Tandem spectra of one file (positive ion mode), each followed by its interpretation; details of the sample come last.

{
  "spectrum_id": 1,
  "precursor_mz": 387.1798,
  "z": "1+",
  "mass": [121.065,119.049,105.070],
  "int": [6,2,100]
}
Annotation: Tentatively Cc1ccc(C2OC3COC(c4ccc(C)cc4)OC3C(C(O)CO)O2)cc1 (C22H26O6, [M+H]+). Confidence 0.66. Eluted at 125 s. Energy setting: 30.
Ranked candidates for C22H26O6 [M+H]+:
Cc1ccc(C2OC3COC(c4ccc(C)cc4)OC3C(C(O)CO)O2)cc1: 0.66
Cc1ccccc1C1OC2COC(c3ccccc3C)OC2C(C(O)CO)O1: 0.03
not listed: 0.31
Fragment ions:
105.070 C8H9+
121.065 C8H9O+

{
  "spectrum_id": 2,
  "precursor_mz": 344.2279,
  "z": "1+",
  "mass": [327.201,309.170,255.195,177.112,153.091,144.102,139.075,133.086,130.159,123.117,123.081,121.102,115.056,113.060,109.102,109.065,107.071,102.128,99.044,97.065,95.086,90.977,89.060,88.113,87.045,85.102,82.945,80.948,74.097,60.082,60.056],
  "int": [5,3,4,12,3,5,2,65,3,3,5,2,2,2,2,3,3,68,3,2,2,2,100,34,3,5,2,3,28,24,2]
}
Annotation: Tentative composition C14H34NO8+. Class: Organooxygen compounds. Confidence 0.88. The spectrum may be mixed. Eluted at 118 s. Energy setting: 30.
Fragment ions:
85.102 C6H13+
89.060 C4H9O2+
123.081 C8H11O+
133.086 C6H13O3+
177.112 C8H17O4+
327.201 C14H31O8+

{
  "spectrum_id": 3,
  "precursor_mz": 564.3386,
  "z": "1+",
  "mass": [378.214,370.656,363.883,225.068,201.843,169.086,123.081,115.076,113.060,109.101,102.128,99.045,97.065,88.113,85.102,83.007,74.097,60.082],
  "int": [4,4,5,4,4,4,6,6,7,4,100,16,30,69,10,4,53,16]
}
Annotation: Formula candidates: C27H50NO11+ (score 0.83, explains 79%). Under C27H50NO11+: assigned ions: 378.214 C17H32NO8+, 169.086 C9H13O3+, 123.081 C8H11O+, 115.076 C6H11O2+, 113.060 C6H9O2+, 99.045 C5H7O2+, 97.065 C6H9O+, 85.102 C6H13+. Eluted at 96 s. Energy setting: 30.

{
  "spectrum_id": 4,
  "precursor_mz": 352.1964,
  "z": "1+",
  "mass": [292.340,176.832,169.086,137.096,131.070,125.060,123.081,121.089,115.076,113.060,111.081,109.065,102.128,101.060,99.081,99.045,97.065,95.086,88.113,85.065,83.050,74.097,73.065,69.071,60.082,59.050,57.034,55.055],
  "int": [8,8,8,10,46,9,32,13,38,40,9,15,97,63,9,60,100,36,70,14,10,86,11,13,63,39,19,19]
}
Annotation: Tentative composition C15H30NO8+. Confidence 0.78. Eluted at 92 s. Energy setting: 30.
Fragment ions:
55.055 C4H7+
57.034 C3H5O+
59.050 C3H7O+
69.071 C5H9+
73.065 C4H9O+
83.050 C5H7O+
85.065 C5H9O+
95.086 C7H11+
97.065 C6H9O+
99.045 C5H7O2+
99.081 C6H11O+
101.060 C5H9O2+
109.065 C7H9O+
111.081 C7H11O+
113.060 C6H9O2+
115.076 C6H11O2+
123.081 C8H11O+
125.060 C7H9O2+
131.070 C6H11O3+
137.096 C9H13O+
169.086 C9H13O3+

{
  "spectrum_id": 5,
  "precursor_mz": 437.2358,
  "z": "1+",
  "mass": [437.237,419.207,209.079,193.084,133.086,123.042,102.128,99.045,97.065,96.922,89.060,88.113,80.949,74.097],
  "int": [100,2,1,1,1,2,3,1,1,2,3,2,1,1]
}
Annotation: Tentative composition C18H38NaO10+. Another ion of the same compound would help confirm this. The spectrum may be mixed. Eluted at 116 s. Energy setting: 30.

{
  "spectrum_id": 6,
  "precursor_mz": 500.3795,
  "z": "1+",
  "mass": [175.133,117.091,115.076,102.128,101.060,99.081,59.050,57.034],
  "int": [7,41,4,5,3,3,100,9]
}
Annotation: Likely PPG (8), CC(O)COC(C)COC(C)COC(C)COC(C)COC(C)COC(C)COC(C)CO (C24H50O9, [M+NH4]+). Class: Organooxygen compounds. Confidence 0.72. Eluted at 125 s. Energy setting: 30.
Ranked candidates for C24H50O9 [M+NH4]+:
PPG (8), CC(O)COC(C)COC(C)COC(C)COC(C)COC(C)COC(C)COC(C)CO: 0.72
CC(O)COC(C)COC(C)COC(C)COCC(C)OCC(C)OCC(C)OCC(C)O: 0.06
not listed: 0.22
Fragment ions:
57.034 C3H5O+
59.050 C3H7O+
115.076 C6H11O2+
117.091 C6H13O2+
175.133 C9H19O3+

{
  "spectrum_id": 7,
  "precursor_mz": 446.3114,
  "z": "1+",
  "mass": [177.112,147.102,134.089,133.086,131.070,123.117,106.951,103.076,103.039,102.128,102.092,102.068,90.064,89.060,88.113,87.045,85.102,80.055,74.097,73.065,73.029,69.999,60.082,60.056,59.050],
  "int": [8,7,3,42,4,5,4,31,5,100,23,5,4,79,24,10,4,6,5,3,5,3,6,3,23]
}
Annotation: Tentative composition C23H44NO7+. Confidence 0.59. Eluted at 109 s. Energy setting: 30.
Fragment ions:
59.050 C3H7O+
60.082 C3H10N+
73.029 C3H5O2+
74.097 C4H12N+
85.102 C6H13+
87.045 C4H7O2+
88.113 C5H14N+
89.060 C4H9O2+
102.092 C5H12NO+
102.128 C6H16N+
103.039 C4H7O3+
103.076 C5H11O2+
123.117 C9H15+
133.086 C6H13O3+
147.102 C7H15O3+
177.112 C8H17O4+

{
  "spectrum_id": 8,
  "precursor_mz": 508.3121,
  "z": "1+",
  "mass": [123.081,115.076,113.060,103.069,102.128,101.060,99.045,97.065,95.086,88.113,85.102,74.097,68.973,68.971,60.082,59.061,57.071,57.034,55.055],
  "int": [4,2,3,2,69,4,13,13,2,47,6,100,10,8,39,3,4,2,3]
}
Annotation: Formula candidates: C24H46NO10+ (score 0.70, explains 68%). Under C24H46NO10+: fragments: 101.060 C5H9O2+, 99.045 C5H7O2+, 97.065 C6H9O+, 85.102 C6H13+. Eluted at 94 s. Energy setting: 30.

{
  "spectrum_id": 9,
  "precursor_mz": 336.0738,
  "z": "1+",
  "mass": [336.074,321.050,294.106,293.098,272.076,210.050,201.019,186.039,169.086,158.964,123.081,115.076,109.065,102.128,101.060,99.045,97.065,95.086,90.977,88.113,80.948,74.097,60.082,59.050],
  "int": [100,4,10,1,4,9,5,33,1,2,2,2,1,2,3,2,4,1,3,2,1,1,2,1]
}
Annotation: Small ions: 123.081 C8H11O+, 115.076 C6H11O2+, 102.128 C6H16N+, 101.060 C5H9O2+, 99.045 C5H7O2+, 97.065 C6H9O+, 88.113 C5H14N+. Eluted at 113 s. Energy setting: 30.

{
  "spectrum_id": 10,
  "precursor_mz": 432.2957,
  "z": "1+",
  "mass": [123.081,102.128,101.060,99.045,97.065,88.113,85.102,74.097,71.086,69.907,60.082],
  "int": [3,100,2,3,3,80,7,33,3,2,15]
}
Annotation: Tentative composition C22H42NO7+. Confidence 0.50. Eluted at 93 s. Energy setting: 30.
Fragment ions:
85.102 C6H13+

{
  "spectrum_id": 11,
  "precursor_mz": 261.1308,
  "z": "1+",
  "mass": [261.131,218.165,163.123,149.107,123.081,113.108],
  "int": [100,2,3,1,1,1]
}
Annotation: Tentative composition C10H22NaO6+. Another ion of the same compound would help confirm this. Eluted at 110 s. Energy setting: 30.

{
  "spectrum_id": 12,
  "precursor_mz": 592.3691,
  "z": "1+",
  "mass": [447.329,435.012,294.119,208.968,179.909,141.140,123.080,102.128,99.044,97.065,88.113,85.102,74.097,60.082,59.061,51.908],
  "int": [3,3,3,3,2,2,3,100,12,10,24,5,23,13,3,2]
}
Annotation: Formula candidates: C29H54NO11+ (score 0.66, explains 58%). Under C29H54NO11+: main product ions: 99.044 C5H7O2+, 97.065 C6H9O+, 85.102 C6H13+. Eluted at 93 s. Energy setting: 30.

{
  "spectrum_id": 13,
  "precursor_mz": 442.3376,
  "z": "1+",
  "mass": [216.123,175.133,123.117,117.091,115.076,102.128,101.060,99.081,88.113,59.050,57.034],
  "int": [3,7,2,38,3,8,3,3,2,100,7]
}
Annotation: Likely PPG (7), CC(O)COC(C)COC(C)COC(C)COC(C)COC(C)COC(C)CO (C21H44O8, [M+NH4]+). Class: Organooxygen compounds. Confidence 0.84. Eluted at 122 s. Energy setting: 30.
Ranked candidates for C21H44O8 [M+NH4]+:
PPG (7), CC(O)COC(C)COC(C)COC(C)COC(C)COC(C)COC(C)CO: 0.84
CC(O)COCC(C)OCC(C)OCC(C)OCC(C)OCC(C)OCC(C)O: 0.03
not listed: 0.13
Fragment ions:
57.034 C3H5O+
59.050 C3H7O+
117.091 C6H13O2+
175.133 C9H19O3+

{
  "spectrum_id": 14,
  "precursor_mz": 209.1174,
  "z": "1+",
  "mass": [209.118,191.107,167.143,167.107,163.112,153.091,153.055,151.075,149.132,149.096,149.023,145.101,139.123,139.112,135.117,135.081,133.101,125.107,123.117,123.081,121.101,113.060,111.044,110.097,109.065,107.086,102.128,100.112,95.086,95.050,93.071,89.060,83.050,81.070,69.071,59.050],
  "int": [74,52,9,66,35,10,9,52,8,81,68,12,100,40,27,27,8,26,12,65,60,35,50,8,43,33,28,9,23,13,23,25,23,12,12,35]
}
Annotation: Likely formula C12H16O3 ([M+H]+, ion C12H17O3+). Confidence 0.82. The spectrum may be mixed. Eluted at 98 s. Energy setting: 30.
Fragment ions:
59.050 C3H7O+
69.071 C5H9+
81.070 C6H9+
83.050 C5H7O+
93.071 C7H9+
95.050 C6H7O+
95.086 C7H11+
107.086 C8H11+
109.065 C7H9O+
111.044 C6H7O2+
113.060 C6H9O2+
121.101 C9H13+
123.081 C8H11O+
123.117 C9H15+
133.101 C10H13+
135.081 C9H11O+
135.117 C10H15+
139.112 C9H15O+
145.101 C11H13+
149.096 C10H13O+
151.075 C9H11O2+
153.055 C8H9O3+
153.091 C9H13O2+
163.112 C11H15O+
167.107 C10H15O2+
191.107 C12H15O2+
209.118 precursor

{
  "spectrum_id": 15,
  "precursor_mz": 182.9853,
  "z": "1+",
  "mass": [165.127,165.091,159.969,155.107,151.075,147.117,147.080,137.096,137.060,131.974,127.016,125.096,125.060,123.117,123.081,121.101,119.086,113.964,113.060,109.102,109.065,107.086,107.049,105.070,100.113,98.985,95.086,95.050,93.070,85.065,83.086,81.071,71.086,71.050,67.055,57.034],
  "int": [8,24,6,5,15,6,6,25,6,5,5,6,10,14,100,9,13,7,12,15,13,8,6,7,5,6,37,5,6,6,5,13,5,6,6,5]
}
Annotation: Unknown. Eluted at 127 s. Energy setting: 30.

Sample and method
Organism or sample type: Homo sapiens
Acquired on: Thermo Q Exactive Orbitrap
Preparation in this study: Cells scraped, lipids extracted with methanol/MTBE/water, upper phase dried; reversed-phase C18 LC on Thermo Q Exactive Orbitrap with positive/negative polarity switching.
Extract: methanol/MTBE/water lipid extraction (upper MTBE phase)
Strain: MiaPaCa-2
Material: pancreatic cancer cells
Sample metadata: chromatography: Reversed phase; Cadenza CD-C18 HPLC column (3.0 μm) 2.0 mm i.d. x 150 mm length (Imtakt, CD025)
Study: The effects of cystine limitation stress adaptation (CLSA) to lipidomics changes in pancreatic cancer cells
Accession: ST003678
